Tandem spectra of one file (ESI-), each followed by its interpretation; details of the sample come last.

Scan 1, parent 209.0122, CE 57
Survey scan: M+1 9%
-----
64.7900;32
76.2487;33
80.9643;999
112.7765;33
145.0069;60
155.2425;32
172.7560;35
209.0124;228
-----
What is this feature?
Likely formula C6H10O6S ([M-H]-, ion C6H9O6S-). (p = 1.00). Observed at 1.6 min.
Peaks: 80.9643 HO3S- | 209.0124 precursor

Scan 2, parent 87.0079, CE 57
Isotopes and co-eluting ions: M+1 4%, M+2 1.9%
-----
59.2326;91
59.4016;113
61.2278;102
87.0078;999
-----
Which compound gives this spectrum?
Best ion formula, uncertain: C3H3O3-. Possibly formed in the source. Observed at 1.5 min.

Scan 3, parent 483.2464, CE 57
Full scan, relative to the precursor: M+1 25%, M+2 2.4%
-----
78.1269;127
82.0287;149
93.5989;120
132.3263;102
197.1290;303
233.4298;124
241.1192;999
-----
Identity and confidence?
Best ion formula, uncertain: C22H35N4O8-. (p = 0.60). Observed at 1.6 min.
Peaks: 82.0287 C4H4NO- | 197.1290 C10H17N2O2- | 241.1192 C11H17N2O4-

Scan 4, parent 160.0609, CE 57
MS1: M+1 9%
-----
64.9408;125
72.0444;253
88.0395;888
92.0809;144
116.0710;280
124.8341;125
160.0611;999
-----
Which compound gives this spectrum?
Likely 2-(2-hydroxypropanoylamino)propanoic acid, CC(O)C(=O)NC(C)C(=O)O (C6H11NO4, [M-H]-). Class: Carboxylic acids and derivatives. (p = 0.71). Observed at 1.6 min.
Ranked candidates for C6H11NO4 [M-H]-: 2-(2-hydroxypropanoylamino)propanoic acid, CC(O)C(=O)NC(C)C(=O)O (0.71) | not listed (0.29)
Peaks: 72.0444 C3H6NO- loss of C3H4O3 | 88.0395 C3H6NO2- loss of C3H4O2 | 116.0710 C5H10NO2- loss of CO2 | 160.0611 precursor

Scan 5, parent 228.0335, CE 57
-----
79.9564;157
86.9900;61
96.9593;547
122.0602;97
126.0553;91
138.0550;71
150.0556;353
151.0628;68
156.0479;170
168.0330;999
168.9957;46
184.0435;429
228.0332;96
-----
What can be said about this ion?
Likely formula C9H11NO4S ([M-H]-, ion C9H10NO4S-). (p = 0.74) The spectrum may be mixed. Observed at 1.6 min.
Peaks: 86.9900 C3H3OS- | 96.9593 HO4S- | 122.0602 C7H8NO- | 126.0553 C6H8NO2- | 138.0550 C7H8NO2- loss of C2H2O2S | 150.0556 C8H8NO2- loss of CH2O2S | 156.0479 C7H10NOS- loss of C2O3 | 168.9957 C7H5O3S- loss of C2H5NO | 184.0435 C8H10NO2S- loss of CO2 | 228.0332 precursor

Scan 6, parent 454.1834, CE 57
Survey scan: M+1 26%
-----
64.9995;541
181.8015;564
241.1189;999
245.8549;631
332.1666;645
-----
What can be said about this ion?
Best ion formula, uncertain: C18H27F3N3O7-. This ion alone may not settle the call. Some main peaks are unassigned, so the spectrum may be mixed. Observed at 1.5 min.

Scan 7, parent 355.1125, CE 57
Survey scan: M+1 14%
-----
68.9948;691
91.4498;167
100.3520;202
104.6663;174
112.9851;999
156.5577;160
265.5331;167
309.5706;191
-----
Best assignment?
Likely formula C11H18N2O4 ([M+CF3COO]-, ion C13H18F3N2O6-). Class: Carboxylic acids and derivatives. This ion alone may not settle the call. (p = 0.93). Observed at 1.5 min.
Peaks: 68.9948 CF3- | 112.9851 C2F3O2-

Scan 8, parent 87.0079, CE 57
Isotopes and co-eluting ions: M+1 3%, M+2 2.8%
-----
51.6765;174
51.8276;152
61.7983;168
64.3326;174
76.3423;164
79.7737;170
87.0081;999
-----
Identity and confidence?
Best ion formula, uncertain: C3H3O3-. Possibly formed in the source. Some main peaks are unassigned, so the spectrum may be mixed. Observed at 1.5 min.

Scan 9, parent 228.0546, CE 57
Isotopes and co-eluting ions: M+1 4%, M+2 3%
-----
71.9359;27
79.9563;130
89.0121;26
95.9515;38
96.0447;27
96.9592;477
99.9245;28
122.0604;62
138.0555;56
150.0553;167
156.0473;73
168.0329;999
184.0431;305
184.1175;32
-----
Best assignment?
Likely formula C4H11NO4S ([M+CH3COO]-, ion C6H14NO6S-). Class: Organic sulfuric acids and derivatives. (p = 0.74). Observed at 1.5 min.
Ranked candidates for C4H11NO4S [M+CH3COO]-: [2-(dimethylamino)ethoxy]sulfonic acid, CN(C)CCOS(=O)(=O)O (0.10) | (2-amino-2-methylpropyl) hydrogen sulfate, CC(C)(N)COS(=O)(=O)O (0.04) | 2-(ethylamino)ethyl hydrogen sulfate, CCNCCOS(=O)(=O)O (0.03) | not listed (0.83)
Peaks: 96.9592 HO4S- | 168.0329 C4H10NO4S- loss of C2H4O2

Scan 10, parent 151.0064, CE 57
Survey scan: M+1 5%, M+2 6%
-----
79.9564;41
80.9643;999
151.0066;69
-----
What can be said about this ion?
Tentatively 3-oxobutane-1-sulfonic acid, CC(=O)CCS(=O)(=O)O (C4H8O4S, [M-H]-). Class: Organic sulfonic acids and derivatives. (p = 0.68). Observed at 1.6 min.
Ranked candidates for C4H8O4S [M-H]-: 3-oxobutane-1-sulfonic acid, CC(=O)CCS(=O)(=O)O (0.68) | not listed (0.32)
Peaks: 80.9643 HO3S- loss of C4H6O | 151.0066 precursor

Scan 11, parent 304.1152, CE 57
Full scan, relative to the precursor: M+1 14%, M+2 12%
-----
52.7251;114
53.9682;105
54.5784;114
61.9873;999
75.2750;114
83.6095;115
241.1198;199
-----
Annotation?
Best ion formula, uncertain: C11H18N3O7-. A better scan would help confirm this. (p = 0.69). Observed at 1.6 min.

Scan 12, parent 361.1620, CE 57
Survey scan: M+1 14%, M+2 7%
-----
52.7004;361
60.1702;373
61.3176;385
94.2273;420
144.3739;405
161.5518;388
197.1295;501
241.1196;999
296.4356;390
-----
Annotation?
Best ion formula, uncertain: C13H30O9P-. Some main peaks are unassigned, so the spectrum may be mixed. Observed at 1.6 min.

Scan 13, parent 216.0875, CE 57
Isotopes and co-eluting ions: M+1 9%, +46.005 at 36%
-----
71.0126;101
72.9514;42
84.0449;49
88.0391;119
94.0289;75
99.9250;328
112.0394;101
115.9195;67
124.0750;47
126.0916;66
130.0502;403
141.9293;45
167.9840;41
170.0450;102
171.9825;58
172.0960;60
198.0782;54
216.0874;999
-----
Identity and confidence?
Best ion formula, uncertain: C9H14NO5-. (p = 0.82). Observed at 1.5 min.
Peaks: 71.0126 C3H3O2- | 84.0449 C4H6NO- | 88.0391 C3H6NO2- | 94.0289 C5H4NO- | 112.0394 C5H6NO2- | 124.0750 C7H10NO- loss of C2H4O4 | 126.0916 C7H12NO- loss of C2H2O4 | 130.0502 C5H8NO3- loss of C4H6O2 | 170.0450 C7H8NO4- loss of C2H6O | 172.0960 C8H14NO3- loss of CO2 | 216.0874 precursor

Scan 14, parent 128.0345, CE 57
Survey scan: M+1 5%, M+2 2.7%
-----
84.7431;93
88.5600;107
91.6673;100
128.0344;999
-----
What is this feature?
Ion formula C5H6NO3-; adduct and structure open. A better scan would help confirm this. Observed at 1.5 min.

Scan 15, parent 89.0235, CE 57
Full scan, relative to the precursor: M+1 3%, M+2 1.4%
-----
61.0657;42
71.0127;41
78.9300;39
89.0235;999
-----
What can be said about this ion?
Best ion formula, uncertain: C3H5O3-. Observed at 1.4 min.

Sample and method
MS platform: Thermo Q Exactive HF hybrid Orbitrap
Treatment: Zacopridehydrochloridehydrate
Dose: 20 µM
Medium: Brain Heart Infusion
Material: bacterial growth medium
Run type: medium control
Run details: sample source: bacterial growth media
Dataset: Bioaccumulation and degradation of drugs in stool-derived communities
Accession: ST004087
